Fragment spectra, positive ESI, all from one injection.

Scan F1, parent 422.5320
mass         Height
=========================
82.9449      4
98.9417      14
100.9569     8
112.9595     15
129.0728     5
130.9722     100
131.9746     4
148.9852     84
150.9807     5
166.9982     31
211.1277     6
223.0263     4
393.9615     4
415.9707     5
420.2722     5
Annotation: Likely inorganic or metal-containing ion. Estimated probability 0.80. Retention time: 297 s.

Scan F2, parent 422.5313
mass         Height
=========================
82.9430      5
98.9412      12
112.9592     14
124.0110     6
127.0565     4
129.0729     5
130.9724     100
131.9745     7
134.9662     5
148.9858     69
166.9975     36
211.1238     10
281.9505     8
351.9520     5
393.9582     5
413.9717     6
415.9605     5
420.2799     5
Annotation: Likely inorganic or metal-containing ion. Estimated probability 0.80. Retention time: 294 s.

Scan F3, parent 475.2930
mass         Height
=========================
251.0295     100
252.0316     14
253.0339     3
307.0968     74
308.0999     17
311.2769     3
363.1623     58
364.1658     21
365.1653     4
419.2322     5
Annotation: Ion formula probably C26H35N8O+. This ion alone may not settle the call. Some main peaks are unassigned, so the spectrum may be mixed. Retention time: 354 s.

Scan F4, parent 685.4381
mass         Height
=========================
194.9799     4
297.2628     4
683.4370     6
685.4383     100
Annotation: Ion formula C42H63NaO4P+; adduct and structure open. This ion alone may not settle the call. Retention time: 421 s.

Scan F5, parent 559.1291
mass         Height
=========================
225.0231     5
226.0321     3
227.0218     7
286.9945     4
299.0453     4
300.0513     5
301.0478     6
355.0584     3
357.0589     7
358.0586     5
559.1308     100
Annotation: Ion formula probably C26H25ClN6NaO3S+. A better scan would help confirm this. Estimated probability 0.69. Retention time: 372 s.
Structure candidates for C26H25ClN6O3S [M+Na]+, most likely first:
N#CCCN(C1CCCC1)S(=O)(=O)c1ccc(Nc2ncc3c(n2)-c2ccc(Cl)cc2NC(=O)C3)cc1 (0.08)
[C-]#[N+]CCN(C1CCCC1)S(=O)(=O)c1ccc(Nc2ncc3c(n2)-c2ccc(Cl)cc2NC(=O)C3)cc1 (0.03)
other (0.89)
Peaks:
226.0321 = C13H8NOS+
286.9945 = C10H5ClN4NaO3+
357.0589 = C22H13O3S+
559.1308 = C26H25ClN6NaO3S+ precursor

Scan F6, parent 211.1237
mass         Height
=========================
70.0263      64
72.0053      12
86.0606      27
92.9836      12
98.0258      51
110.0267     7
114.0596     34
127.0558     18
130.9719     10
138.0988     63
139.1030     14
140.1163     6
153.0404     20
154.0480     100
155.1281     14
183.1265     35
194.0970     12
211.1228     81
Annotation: Losses from the precursor: NH3 to 194.0970. No formula scored well. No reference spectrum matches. Retention time: 279 s.

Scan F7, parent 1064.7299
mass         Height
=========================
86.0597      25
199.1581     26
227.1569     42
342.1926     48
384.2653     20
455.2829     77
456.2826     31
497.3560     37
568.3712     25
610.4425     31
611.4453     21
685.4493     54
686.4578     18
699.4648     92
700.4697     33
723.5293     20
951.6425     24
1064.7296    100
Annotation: By mass alone: 86.0597 C4H8NO+. No formula scored well. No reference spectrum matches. Retention time: 401 s.

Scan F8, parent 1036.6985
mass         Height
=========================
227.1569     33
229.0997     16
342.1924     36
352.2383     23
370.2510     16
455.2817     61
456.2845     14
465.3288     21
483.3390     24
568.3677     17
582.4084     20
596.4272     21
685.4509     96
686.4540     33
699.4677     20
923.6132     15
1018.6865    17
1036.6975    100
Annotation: Losses from the precursor: H2O to 1018.6865. No formula scored well. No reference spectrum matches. Retention time: 380 s.

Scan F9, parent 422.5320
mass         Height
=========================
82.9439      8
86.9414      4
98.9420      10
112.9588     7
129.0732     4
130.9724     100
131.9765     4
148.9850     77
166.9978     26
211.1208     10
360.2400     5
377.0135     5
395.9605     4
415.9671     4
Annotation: Likely inorganic or metal-containing ion. Estimated probability 0.80. Retention time: 299 s.

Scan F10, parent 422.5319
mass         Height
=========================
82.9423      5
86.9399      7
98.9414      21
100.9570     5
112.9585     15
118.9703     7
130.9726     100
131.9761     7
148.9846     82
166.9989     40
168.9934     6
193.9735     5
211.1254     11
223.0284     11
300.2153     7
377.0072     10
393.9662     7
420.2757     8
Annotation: Likely inorganic or metal-containing ion. Estimated probability 0.80. Retention time: 295 s.

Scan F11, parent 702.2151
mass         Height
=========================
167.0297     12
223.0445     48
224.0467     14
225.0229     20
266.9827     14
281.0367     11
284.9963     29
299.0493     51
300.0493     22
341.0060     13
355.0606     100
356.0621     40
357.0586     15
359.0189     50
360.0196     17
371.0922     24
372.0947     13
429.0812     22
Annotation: Ranked ion formulas (unconfirmed): C30H35F3N3O13+, score 0.87; C32H36N3O15+, score 0.13. Top candidate: [M+H]+ of C30H34F3N3O13. If C30H35F3N3O13+: fragment formulas: 429.0812 C21H17O10+, 281.0367 C12H7F2N2O4+, 223.0445 C7H11O8+. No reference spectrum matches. Retention time: 413 s.

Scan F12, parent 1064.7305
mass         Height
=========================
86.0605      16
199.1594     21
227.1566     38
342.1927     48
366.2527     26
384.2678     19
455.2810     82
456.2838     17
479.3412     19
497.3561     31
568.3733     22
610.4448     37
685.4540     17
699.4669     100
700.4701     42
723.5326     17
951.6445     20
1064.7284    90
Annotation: By mass alone: 86.0605 C4H8NO+. No formula scored well. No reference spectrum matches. Retention time: 398 s.

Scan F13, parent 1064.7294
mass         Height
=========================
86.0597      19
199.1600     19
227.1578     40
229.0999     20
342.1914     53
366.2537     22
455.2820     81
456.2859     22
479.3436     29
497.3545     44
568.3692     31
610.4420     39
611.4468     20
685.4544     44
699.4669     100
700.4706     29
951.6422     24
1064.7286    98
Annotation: By mass alone: 86.0597 C4H8NO+. No formula scored well. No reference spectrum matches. Retention time: 399 s.

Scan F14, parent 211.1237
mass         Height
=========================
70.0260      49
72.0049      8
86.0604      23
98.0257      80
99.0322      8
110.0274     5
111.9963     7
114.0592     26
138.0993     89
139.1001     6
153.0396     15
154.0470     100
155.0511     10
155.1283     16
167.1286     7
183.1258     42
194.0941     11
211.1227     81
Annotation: No formula scored well. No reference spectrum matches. Retention time: 274 s.

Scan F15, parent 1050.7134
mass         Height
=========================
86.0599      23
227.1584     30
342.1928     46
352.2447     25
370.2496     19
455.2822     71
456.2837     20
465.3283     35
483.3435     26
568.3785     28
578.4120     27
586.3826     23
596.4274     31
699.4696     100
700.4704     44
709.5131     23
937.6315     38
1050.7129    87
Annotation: By mass alone: 86.0599 C4H8NO+. No formula scored well. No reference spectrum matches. Retention time: 382 s.

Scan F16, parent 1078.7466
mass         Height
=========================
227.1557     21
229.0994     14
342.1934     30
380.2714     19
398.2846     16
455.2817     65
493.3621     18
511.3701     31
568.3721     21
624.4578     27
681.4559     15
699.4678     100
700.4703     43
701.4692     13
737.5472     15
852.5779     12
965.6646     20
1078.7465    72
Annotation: No formula scored well. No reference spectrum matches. Retention time: 406 s.

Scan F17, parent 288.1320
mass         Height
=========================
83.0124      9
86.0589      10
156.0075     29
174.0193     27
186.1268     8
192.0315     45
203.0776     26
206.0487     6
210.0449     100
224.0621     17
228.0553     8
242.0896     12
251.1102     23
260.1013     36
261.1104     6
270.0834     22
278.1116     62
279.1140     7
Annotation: Losses from the precursor: C2H4 to 260.1013, C2H6O to 242.0896. By mass alone: 83.0124 C4H3O2+. No formula scored well. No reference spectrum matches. Retention time: 276 s.

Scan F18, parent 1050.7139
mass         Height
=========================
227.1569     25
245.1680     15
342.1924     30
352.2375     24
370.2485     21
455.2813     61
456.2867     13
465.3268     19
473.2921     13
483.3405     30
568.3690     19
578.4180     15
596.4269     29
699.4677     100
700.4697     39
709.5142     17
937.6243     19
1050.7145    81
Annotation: No formula scored well. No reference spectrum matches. Retention time: 385 s.

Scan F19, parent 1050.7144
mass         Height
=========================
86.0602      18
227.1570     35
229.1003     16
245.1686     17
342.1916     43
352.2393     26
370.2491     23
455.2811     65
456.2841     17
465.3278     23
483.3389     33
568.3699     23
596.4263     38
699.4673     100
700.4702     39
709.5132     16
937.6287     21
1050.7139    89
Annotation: By mass alone: 86.0602 C4H8NO+. No formula scored well. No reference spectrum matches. Retention time: 386 s.

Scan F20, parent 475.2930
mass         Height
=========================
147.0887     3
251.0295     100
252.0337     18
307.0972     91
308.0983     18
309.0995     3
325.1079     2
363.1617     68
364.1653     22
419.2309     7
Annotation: Ion formula probably C26H35N8O+. This ion alone may not settle the call. Some main peaks are unassigned, so the spectrum may be mixed. Retention time: 343 s.

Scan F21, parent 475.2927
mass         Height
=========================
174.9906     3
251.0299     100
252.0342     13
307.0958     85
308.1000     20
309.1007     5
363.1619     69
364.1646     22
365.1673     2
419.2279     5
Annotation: Ion formula probably C26H35N8O+. This ion alone may not settle the call. Some main peaks are unassigned, so the spectrum may be mixed. Retention time: 340 s.

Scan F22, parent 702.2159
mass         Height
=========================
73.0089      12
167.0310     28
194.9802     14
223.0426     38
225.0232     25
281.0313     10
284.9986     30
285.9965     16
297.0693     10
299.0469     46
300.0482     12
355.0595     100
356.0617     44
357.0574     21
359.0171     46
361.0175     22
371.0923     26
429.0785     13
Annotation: Ranked ion formulas (unconfirmed): C35H40BrF3N3O4+, score 0.83. Top candidate: [M+H]+ of C35H39BrF3N3O4. If C35H40BrF3N3O4+: assigned ions: 371.0923 C17H22BrF2N2+, 361.0175 C16H14BrN2O3+, 359.0171 C20H12BrN2+, 299.0469 C15H8FN2O4+, 285.9965 C13H9BrN3+, 225.0232 C6H14BrN2O2+, 194.9802 C9H8Br+, 73.0089 C3H2FO+. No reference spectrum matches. Retention time: 418 s.

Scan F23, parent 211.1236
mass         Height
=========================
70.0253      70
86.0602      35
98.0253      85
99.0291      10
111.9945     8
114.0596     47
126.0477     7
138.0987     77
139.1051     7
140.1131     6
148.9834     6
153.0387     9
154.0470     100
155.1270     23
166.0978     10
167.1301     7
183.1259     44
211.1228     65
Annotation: No formula scored well. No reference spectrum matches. Retention time: 282 s.

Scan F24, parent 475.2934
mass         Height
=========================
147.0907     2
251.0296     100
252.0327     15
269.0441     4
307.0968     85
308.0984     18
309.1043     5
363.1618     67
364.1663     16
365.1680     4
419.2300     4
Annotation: Ion formula probably C26H35N8O+. This ion alone may not settle the call. Some main peaks are unassigned, so the spectrum may be mixed. Retention time: 351 s.

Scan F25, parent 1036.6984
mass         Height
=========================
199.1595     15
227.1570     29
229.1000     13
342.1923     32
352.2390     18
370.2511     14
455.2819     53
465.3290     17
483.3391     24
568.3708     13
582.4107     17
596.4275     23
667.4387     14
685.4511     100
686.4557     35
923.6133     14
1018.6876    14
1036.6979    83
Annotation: Losses from the precursor: H2O to 1018.6876. No formula scored well. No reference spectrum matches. Retention time: 382 s.

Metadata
Species: Staphylococcus sp.
Acquired on: impact HD
Setting: human skin isolate
Material: culture extract of skin isolate
Medium: TSB
Extract: SPE HLB, 100% MeOH elution
Dataset: Human Skin Microbiome Isolates
